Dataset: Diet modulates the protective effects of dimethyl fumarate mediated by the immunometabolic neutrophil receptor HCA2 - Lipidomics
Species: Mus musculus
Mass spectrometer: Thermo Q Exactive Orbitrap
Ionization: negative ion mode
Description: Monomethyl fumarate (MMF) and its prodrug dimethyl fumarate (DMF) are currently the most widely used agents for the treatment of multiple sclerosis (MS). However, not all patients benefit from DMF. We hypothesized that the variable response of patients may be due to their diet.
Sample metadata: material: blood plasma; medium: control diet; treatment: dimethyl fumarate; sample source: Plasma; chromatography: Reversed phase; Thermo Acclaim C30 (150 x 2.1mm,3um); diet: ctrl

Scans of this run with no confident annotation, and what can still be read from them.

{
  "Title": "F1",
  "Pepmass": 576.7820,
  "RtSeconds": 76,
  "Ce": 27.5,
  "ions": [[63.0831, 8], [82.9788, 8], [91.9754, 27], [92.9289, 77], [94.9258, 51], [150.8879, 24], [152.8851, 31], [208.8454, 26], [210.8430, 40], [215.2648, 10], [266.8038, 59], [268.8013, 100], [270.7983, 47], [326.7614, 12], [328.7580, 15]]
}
Likely inorganic or metal-containing ion. Confidence 0.80. The spectrum may be mixed.

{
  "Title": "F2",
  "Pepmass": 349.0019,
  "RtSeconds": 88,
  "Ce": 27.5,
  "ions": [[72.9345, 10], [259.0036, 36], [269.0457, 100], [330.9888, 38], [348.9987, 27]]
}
Tentative composition C15H9O8S-. Confidence 0.59.
Annotated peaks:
  m/z 269.0457 C15H9O5-

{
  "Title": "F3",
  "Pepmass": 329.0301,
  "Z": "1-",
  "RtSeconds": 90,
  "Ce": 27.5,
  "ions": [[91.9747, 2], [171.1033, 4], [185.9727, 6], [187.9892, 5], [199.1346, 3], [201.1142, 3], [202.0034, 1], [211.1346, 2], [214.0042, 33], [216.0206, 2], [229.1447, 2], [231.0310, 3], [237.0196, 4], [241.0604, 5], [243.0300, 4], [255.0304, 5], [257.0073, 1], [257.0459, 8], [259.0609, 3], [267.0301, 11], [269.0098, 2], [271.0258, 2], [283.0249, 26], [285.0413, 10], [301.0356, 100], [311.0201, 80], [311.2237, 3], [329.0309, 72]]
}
Composition C16H9O8-; not identified further. A better scan would help confirm this. Confidence 0.93.
Annotated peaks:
  m/z 257.0459 C14H9O5-
  m/z 285.0413 C15H9O6-
  m/z 301.0356 C15H9O7-
  m/z 329.0309 C16H9O8- (precursor)

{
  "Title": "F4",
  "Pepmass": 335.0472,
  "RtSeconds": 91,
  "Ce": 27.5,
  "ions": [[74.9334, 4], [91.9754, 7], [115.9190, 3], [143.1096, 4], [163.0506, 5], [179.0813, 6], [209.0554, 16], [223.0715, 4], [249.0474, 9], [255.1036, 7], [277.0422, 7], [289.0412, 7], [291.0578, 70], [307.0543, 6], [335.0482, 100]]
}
Candidate ion formulas, none certain: C9H11N4O10- 0.22. Mass differences fit CO2 to 291.0578, C3H2O3 to 249.0474.

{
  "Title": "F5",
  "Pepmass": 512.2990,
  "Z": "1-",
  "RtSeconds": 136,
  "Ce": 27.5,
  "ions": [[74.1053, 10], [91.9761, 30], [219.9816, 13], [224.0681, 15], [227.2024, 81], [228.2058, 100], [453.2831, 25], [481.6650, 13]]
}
Composition C23H47NO9P-; not identified further.

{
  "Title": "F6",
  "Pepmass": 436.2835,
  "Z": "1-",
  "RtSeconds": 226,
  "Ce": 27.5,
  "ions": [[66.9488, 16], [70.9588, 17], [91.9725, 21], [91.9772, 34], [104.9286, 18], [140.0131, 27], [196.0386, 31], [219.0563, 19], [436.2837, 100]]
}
Composition C21H43NO6P-; not identified further. A better scan would help confirm this.

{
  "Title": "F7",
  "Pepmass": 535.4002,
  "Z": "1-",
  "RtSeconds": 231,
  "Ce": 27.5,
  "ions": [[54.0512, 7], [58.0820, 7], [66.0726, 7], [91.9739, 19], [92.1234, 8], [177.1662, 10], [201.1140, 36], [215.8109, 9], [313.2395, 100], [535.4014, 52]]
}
Candidate ion formulas, none certain: C32H55O6- 0.67. If right, neutral C32H56O6, [M-H]-. If C32H55O6-: peaks explained: 313.2395 C18H33O4-, 201.1140 C10H17O4-, 177.1662 C13H21-.

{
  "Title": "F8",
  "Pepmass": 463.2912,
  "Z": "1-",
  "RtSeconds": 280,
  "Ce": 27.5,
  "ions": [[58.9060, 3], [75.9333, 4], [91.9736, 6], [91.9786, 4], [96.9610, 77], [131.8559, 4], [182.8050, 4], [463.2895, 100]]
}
Candidate ion formulas, none certain: C27H43O4S- 0.09.
